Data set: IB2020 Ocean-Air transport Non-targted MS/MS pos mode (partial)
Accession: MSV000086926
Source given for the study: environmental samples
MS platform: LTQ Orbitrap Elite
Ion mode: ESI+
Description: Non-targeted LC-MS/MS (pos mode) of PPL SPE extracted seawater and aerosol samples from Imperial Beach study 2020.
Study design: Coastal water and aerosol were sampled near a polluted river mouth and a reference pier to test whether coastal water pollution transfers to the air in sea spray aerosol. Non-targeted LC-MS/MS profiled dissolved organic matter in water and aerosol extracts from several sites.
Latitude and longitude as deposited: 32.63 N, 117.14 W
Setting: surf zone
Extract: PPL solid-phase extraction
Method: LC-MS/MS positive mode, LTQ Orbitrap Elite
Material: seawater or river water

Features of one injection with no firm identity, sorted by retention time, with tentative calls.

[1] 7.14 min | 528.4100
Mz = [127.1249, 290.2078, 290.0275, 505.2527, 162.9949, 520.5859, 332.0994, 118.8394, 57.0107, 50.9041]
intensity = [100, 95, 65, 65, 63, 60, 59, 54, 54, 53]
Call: Ion formula C26H58NO9+; adduct and structure open. A better scan would help confirm this.

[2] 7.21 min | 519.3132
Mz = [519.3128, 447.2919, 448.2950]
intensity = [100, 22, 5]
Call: Ion C24H48NaO10+, likely [M+Na]+ of C24H48O10; structure open. Likely class: Carboxylic acids and derivatives.
Ranked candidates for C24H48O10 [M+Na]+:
- CC(O)COC(C)COC(C)COC(C)COC(C)COC(C)COC(C)COCCC(=O)O (0.22)
- CC(O)COC(C)COC(C)COC(C)COC(C)COC(C)COC(C)COC(C)C(=O)O (in silico) (0.04)
- CCCCCCCOCCOCCOCCOCCOCCOCCOCCOCCC(=O)O (0.03)
- CC(CO)OCC(C)OCC(C)OCC(C)OCC(C)OCC(C)OCC(C)OCCC(=O)O (in silico) (0.03)
- not listed (0.68)

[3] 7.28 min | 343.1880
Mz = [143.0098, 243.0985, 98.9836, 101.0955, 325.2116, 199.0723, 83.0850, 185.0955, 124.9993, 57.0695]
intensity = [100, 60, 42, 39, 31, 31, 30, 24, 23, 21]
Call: [M+H]+ of C14H31O7P; a weak lead is bis(2-butoxyethyl) 2-hydroxyethyl phosphate, CCCCOCCOP(=O)(OCCO)OCCOCCCC or something close to it. Likely class: Organic phosphoric acids and derivatives.
Ranked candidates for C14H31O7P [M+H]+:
- bis(2-butoxyethyl) 2-hydroxyethyl phosphate, CCCCOCCOP(=O)(OCCO)OCCOCCCC (0.39)
- CCCCOCCOCCOP(=O)(O)OCCOCCCC (in silico) (0.04)
- not listed (0.57)

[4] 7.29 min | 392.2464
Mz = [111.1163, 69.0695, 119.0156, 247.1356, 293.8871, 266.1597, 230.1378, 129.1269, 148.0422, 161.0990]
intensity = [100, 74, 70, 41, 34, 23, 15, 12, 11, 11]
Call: Best ion formula, uncertain: C19H38NO5S+.

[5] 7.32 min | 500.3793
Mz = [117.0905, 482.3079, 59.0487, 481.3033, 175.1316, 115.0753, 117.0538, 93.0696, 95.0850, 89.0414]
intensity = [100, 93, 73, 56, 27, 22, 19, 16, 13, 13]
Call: Likely PPG (8), CC(O)COC(C)COC(C)COC(C)COC(C)COC(C)COC(C)COC(C)CO (C24H50O9, [M+NH4]+). Likely class: Organooxygen compounds.
Ranked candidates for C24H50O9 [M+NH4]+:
- PPG (8), CC(O)COC(C)COC(C)COC(C)COC(C)COC(C)COC(C)COC(C)CO (0.83)
- not listed (0.17)

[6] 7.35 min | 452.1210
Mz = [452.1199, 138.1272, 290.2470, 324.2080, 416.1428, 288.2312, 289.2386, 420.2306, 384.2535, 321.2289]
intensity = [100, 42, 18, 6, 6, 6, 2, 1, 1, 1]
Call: Neutral losses: HCl to 416.1428. Fragments with one fitting formula: 138.1272 C9H16N+. Formula: undetermined. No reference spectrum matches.

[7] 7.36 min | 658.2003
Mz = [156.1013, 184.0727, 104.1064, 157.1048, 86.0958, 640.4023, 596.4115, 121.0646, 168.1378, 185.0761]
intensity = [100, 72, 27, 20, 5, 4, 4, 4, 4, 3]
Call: Fragments with one fitting formula: 156.1013 C8H14NO2+, 104.1064 C5H14NO+. Possible markers: 104.1064 (choline). Formula: undetermined. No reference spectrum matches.

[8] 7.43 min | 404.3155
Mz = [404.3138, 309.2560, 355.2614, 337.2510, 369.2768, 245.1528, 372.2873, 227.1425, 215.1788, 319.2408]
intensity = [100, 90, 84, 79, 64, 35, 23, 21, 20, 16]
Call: Neutral losses: CH4O to 372.2873, H2O + NH3 to 369.2768. [M+H]+ of C25H41NO3; a weak lead is COC(=O)CCC(C)C1CCC2C3CCC4CC(N)CCC4(C)C3CC(=O)C12C or something close to it. Likely class: Steroids and steroid derivatives.
Ranked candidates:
- COC(=O)CCC(C)C1CCC2C3CCC4CC(N)CCC4(C)C3CC(=O)C12C as [M+H]+ (0.37)
- COC(=O)CCC(C)C1CCC2C3CCC4CCCCC4(C)C3=CC(=O)C12C as [M+NH4]+ (0.09)
- not listed (0.54)

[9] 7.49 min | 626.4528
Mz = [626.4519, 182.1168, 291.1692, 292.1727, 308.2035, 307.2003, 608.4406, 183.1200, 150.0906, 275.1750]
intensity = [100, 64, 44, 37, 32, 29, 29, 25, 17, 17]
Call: Neutral losses: H2O to 608.4406. Best ion formula, uncertain: C37H60N3O5+. A better scan would help confirm this.
Ranked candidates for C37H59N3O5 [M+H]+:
- CCCCCC1C=CC(CCCCCC(C(=O)O)C(O)CCC2(O)CC(CC3=CCNC(N)=C3)CC2Cc2ccc[nH]2)C(O)C1 (0.18)
- CCCCCC1C=CC(CCCCCC(C(=O)O)C(O)C2C=CC3C(Cc4ccnc(N)c4)C(CNCC)CC3(O)C2)C(O)C1 (0.08)
- not listed (0.74)

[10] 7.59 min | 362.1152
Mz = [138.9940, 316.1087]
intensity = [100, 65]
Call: Neutral losses: CH2O2 to 316.1087. Likely bezafibrate, CC(C)(Oc1ccc(CCNC(=O)c2ccc(Cl)cc2)cc1)C(=O)O (C19H20ClNO4, [M+H]+). Likely class: Benzene and substituted derivatives. A better scan would help confirm this.
Ranked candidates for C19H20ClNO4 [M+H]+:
- bezafibrate, CC(C)(Oc1ccc(CCNC(=O)c2ccc(Cl)cc2)cc1)C(=O)O (0.82)
- not listed (0.18)

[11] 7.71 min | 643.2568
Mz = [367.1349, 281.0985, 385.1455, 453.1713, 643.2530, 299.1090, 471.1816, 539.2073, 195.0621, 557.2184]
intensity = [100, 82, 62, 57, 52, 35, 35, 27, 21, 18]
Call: Likely CC(O)CC(=O)OC(C)CC(=O)OC(C)CC(=O)OC(C)CC(=O)OC(C)CC(=O)OC(C)CC(=O)OC(C)CC(=O)O (C28H44O15, [M+Na]+). Likely class: Carboxylic acids and derivatives.
Ranked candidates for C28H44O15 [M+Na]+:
- CC(O)CC(=O)OC(C)CC(=O)OC(C)CC(=O)OC(C)CC(=O)OC(C)CC(=O)OC(C)CC(=O)OC(C)CC(=O)O (0.80)
- not listed (0.20)

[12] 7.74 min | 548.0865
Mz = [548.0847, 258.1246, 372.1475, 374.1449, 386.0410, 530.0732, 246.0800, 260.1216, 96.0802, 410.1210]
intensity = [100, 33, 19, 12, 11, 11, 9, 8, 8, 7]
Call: Neutral losses: H2O to 530.0732. Fragments with one fitting formula: 96.0802 C6H10N+. Formula: undetermined. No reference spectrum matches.

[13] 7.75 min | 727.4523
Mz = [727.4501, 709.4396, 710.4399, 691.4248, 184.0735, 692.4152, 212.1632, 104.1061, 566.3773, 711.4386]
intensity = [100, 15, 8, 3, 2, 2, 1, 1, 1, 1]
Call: Neutral losses: H2O to 709.4396. Fragments with one fitting formula: 104.1061 C5H14NO+. Formula: undetermined. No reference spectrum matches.

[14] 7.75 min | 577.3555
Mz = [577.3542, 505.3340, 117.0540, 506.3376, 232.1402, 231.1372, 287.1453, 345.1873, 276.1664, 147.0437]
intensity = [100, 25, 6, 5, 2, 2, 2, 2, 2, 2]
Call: Ion C27H54NaO11+, likely [M+Na]+ of C27H54O11; structure open.
Ranked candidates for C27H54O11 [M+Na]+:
- CC(O)COC(C)COC(C)COC(C)COC(C)COC(C)COC(C)COC(C)COCCC(=O)O (0.29)
- CCCCCCCCOCCOCCOCCOCCOCCOCCOCCOCCOCCC(=O)O (0.27)
- not listed (0.44)

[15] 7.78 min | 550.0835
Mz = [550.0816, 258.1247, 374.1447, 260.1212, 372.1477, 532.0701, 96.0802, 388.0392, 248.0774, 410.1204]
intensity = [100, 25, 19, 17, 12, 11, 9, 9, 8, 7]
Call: Neutral losses: H2O to 532.0701. Fragments with one fitting formula: 96.0802 C6H10N+. Formula: undetermined. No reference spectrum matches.

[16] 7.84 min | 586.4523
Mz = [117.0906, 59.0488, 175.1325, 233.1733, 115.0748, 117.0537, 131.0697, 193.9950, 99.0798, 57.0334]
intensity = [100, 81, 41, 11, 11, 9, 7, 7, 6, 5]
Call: Ion C29H64NO10+, likely [M+NH4]+ of C29H60O10; structure open. Likely class: Organooxygen compounds.
Ranked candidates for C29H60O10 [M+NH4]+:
- CCOC(C)COC(C)COC(C)COC(C)COC(C)COC(C)COC(C)COC(C)COC(C)CO (0.45)
- CCOCC(C)OCC(C)OCC(C)OCC(C)OCC(C)OCC(C)OCC(C)OCC(C)OCC(C)O (0.24)
- not listed (0.31)

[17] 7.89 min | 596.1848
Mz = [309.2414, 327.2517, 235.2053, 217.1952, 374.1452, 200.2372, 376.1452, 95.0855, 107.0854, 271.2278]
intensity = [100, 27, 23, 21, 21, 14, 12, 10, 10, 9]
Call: Fragments with one fitting formula: 107.0854 C8H11+, 95.0855 C7H11+. Formula: undetermined. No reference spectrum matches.

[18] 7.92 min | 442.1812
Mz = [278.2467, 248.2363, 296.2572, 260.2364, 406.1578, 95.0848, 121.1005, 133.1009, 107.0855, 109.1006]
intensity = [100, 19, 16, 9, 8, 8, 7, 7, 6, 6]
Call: Fragments with one fitting formula: 133.1009 C10H13+, 121.1005 C9H13+, 95.0848 C7H11+. Formula candidates: C21H33NO5PS+ (90% of fragment height). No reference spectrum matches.

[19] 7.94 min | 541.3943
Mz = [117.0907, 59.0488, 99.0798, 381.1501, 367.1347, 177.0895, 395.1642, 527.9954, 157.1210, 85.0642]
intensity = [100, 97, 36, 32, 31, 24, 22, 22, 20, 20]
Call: Likely PPG (9), CC(O)COC(C)COC(C)COC(C)COC(C)COC(C)COC(C)COC(C)COC(C)CO (C27H56O10, [M+H]+). Likely class: Organooxygen compounds.
Ranked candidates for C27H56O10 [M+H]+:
- PPG (9), CC(O)COC(C)COC(C)COC(C)COC(C)COC(C)COC(C)COC(C)COC(C)CO (0.83)
- not listed (0.17)

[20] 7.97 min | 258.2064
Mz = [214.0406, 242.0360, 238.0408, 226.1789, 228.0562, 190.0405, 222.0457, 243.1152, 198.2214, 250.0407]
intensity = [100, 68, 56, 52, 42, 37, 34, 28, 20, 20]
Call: Neutral losses: CH4O to 226.1789. Best ion formula, uncertain: C14H28NO3+. A better scan would help confirm this.

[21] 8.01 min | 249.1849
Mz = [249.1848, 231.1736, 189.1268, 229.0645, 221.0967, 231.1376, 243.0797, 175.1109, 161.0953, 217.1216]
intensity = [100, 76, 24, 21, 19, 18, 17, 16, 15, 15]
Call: Neutral losses: H2O to 231.1736. Ion C16H25O2+, likely [M+H]+ of C16H24O2; structure open.

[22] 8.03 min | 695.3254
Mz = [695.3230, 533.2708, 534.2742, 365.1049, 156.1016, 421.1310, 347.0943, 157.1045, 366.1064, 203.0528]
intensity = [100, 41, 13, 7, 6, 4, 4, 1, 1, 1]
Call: Neutral losses: C6H10O5 to 533.2708. Best ion formula, uncertain: C33H52NaO14+.

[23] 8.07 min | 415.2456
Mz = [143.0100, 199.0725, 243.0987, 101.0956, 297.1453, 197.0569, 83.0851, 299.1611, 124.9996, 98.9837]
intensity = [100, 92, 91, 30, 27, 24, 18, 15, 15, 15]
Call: Ion C18H40O8P+, likely [M+H]+ of C18H39O8P; structure open. Likely class: Organic phosphoric acids and derivatives.
Ranked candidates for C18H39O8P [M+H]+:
- bis(2-butoxyethyl) 2-(3-hydroxybutoxy)ethyl phosphate, CCCCOCCOP(=O)(OCCOCCCC)OCCOCCC(C)O (0.30)
- bis(2-butoxyethyl) 2-(2-hydroxybutoxy)ethyl phosphate, CCCCOCCOP(=O)(OCCOCCCC)OCCOCC(O)CC (in silico) (0.06)
- bis(2-butoxyethyl) 2-(4-hydroxybutoxy)ethyl phosphate, CCCCOCCOP(=O)(OCCOCCCC)OCCOCCCCO (0.05)
- bis(2-butoxyethyl) 2-(1-hydroxybutoxy)ethyl phosphate, CCCCOCCOP(=O)(OCCOCCCC)OCCOC(O)CCC (0.05)
- not listed (0.54)

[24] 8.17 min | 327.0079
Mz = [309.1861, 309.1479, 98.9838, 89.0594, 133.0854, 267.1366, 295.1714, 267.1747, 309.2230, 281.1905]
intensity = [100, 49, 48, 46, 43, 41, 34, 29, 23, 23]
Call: Ion formula C9H19Cl3O4P+; adduct and structure open. A better scan would help confirm this.

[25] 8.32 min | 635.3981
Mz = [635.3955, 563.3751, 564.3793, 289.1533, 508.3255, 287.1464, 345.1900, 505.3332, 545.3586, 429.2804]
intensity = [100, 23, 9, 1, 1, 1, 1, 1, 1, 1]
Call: Ion C30H60NaO12+, likely [M+Na]+ of C30H60O12; structure open. Another ion of the same compound would help confirm this.

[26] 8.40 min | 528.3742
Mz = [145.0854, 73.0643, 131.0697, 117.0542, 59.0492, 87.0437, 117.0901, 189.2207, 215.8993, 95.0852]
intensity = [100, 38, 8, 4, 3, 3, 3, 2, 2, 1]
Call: Ion C25H54NO10+, likely [M+NH4]+ of C25H50O10; structure open.

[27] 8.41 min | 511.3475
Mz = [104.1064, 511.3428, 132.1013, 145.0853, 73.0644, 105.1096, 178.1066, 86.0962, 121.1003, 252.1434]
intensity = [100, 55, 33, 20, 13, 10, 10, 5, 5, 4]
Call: Fragments with one fitting formula: 145.0853 C7H13O3+, 132.1013 C6H14NO2+, 104.1064 C5H14NO+. Possible markers: 104.1064 (choline). Formula: undetermined. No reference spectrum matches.

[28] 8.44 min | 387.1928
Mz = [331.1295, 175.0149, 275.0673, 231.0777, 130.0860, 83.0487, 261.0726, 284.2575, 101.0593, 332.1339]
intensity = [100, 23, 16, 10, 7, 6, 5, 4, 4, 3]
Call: Neutral losses: C4H8 to 331.1295. Fragments with one fitting formula: 130.0860 C6H12NO2+, 83.0487 C5H7O+. Formula candidates: C24H28NaO3+ (67% of fragment height). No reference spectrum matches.

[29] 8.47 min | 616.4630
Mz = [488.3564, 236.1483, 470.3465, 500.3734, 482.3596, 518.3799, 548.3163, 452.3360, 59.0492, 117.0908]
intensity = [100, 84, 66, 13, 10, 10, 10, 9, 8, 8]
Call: Ion formula C30H66NO11+; adduct and structure open. A better scan would help confirm this.

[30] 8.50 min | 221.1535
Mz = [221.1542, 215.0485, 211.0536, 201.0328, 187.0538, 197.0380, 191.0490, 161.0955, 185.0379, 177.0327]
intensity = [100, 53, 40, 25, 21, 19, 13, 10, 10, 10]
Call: Ion formula C14H21O2+; adduct and structure open. A better scan would help confirm this.

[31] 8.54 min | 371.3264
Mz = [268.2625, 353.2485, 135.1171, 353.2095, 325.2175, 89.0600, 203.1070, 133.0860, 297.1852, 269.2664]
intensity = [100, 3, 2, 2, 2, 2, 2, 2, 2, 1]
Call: Best ion formula, uncertain: C21H43N2O3+.

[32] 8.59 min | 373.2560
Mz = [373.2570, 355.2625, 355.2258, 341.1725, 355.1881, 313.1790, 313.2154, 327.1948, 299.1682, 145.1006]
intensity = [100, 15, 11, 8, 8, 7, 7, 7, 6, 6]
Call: Fragments with one fitting formula: 145.1006 C11H13+. Formula: undetermined. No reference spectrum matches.

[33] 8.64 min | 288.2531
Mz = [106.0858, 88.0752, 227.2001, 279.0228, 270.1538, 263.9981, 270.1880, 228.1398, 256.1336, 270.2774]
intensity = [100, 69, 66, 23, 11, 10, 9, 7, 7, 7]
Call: Likely Lauryl diethanolamide, CCCCCCCCCCCC(=O)N(CCO)CCO or a close isomer (C16H33NO3, [M+H]+). Likely class: Fatty Acyls. A better scan would help confirm this.
Ranked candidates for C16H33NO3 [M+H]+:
- Lauryl diethanolamide, CCCCCCCCCCCC(=O)N(CCO)CCO (0.39)
- not listed (0.61)

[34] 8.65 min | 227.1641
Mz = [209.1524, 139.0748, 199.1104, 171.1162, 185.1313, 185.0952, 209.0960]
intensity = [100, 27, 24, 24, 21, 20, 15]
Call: Neutral losses: H2O to 209.1524. Ion C13H23O3+, likely [M+H]+ of C13H22O3; structure open.
Ranked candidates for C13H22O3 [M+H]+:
- 3-(1-Hydroxyoctyl)-5-methyl-2(5H)-furanone, CCCCCCCC(O)C1=CC(C)OC1=O (0.05)
- CC1CCC2(O)C(C)(C)CC(=O)CC2(C)O1 (0.04)
- CC12CCC(O)C(C)(C)C13CCC(C2)OO3 (0.04)
- not listed (0.87)
